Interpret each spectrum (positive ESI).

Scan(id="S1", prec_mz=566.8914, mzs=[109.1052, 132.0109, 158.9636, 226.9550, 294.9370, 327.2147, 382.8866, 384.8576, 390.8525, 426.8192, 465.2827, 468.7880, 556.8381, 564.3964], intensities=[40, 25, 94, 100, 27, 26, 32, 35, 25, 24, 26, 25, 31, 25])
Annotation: Likely inorganic or metal-containing ion. It comes off at 541 s.

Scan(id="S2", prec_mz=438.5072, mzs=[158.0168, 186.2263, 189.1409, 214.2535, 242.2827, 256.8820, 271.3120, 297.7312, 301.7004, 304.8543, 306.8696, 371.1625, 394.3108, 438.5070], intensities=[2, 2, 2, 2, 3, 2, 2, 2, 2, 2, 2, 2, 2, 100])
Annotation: Ion formula probably C30H64N+. A better scan would help confirm this. It comes off at 549 s.

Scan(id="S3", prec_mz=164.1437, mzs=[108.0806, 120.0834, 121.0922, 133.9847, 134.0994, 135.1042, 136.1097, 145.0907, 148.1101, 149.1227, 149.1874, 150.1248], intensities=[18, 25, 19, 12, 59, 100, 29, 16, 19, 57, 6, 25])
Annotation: Ion formula probably C11H18N+. A better scan would help confirm this. Much of the strong signal is not assigned to this ion. It comes off at 549 s.

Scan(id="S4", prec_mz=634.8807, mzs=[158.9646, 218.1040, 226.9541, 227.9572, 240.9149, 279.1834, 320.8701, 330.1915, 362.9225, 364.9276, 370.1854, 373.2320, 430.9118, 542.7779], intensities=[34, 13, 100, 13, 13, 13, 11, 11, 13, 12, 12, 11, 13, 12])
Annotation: Likely inorganic or metal-containing ion. It comes off at 558 s.

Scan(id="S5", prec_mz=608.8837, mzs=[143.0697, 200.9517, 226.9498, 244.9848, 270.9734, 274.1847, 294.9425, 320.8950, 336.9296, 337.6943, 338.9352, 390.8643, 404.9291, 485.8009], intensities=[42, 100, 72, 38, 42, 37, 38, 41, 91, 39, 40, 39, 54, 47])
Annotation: Likely inorganic or metal-containing ion. It comes off at 559 s.

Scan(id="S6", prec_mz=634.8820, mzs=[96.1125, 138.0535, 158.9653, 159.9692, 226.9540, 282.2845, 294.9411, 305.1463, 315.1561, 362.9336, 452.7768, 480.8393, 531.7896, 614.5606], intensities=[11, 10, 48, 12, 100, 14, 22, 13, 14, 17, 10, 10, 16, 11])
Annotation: Likely inorganic or metal-containing ion. It comes off at 560 s.

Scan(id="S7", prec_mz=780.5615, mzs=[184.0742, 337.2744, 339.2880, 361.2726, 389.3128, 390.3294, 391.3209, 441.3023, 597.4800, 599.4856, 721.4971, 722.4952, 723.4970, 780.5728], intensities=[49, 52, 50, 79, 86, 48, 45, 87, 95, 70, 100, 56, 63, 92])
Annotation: Ion formula probably C44H79NO8P+. It comes off at 562 s.

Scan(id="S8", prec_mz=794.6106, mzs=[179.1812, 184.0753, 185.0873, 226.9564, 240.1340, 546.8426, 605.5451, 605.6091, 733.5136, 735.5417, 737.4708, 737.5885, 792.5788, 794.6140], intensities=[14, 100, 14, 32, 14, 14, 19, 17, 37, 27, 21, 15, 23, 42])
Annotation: Probably PC O-38:5, C46H84NO7P, as [M+H]+. It comes off at 575 s.

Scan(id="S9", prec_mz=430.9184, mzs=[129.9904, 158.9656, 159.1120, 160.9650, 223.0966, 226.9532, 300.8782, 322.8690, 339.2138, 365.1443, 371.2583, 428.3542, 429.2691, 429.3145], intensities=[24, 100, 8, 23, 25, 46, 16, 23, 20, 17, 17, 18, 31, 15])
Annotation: Likely inorganic or metal-containing ion. A better scan would help confirm this. It comes off at 578 s.

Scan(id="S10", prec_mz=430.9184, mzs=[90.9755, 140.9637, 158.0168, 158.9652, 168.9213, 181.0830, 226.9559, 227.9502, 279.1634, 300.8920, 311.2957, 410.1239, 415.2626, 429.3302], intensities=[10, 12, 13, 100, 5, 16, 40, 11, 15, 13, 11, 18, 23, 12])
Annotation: Likely inorganic or metal-containing ion. It comes off at 580 s.

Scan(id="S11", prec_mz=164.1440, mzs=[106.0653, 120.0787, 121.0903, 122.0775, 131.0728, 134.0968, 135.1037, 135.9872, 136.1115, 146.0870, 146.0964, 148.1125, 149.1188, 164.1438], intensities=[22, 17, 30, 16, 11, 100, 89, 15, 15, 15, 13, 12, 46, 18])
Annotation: The ion is C11H18N+. A better scan would help confirm this. It comes off at 580 s.

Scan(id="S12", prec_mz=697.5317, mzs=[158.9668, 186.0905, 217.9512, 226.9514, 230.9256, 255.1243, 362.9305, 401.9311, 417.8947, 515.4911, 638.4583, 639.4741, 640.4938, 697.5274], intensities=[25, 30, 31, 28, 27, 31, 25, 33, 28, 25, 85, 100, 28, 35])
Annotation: Ion formula probably C37H75N2NaO6P+. A better scan would help confirm this. It comes off at 580 s.

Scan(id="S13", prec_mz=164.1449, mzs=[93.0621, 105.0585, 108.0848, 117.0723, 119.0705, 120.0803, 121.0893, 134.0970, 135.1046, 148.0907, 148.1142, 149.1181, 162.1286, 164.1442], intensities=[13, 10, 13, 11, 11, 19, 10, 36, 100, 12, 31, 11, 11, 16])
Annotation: Ion C11H18N+, likely [M+H]+ of C11H17N; structure open. A better scan would help confirm this. It comes off at 581 s.
Assigned peaks: m/z 121.0893 C8H11N+•; m/z 134.0970 C9H12N+; m/z 135.1046 C9H13N+•; m/z 164.1442 precursor

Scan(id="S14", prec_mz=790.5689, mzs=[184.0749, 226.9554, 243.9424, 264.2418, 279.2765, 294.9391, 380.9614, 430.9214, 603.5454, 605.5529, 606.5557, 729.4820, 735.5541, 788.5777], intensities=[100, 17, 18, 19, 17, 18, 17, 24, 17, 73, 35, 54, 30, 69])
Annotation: No confident formula. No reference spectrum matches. It comes off at 586 s.

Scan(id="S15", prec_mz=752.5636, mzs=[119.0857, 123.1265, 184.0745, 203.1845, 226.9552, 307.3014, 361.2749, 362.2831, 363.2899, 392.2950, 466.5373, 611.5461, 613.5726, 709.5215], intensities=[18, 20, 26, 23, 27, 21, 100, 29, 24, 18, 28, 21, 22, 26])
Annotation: The ion is C43H79NO7P+. It comes off at 591 s.

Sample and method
Organism or sample type: Homo sapiens
Acquired on: maXis
Preparation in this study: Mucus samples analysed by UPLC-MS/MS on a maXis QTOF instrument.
Sample metadata: material: sinus mucus
Study: CF sinusitis samples
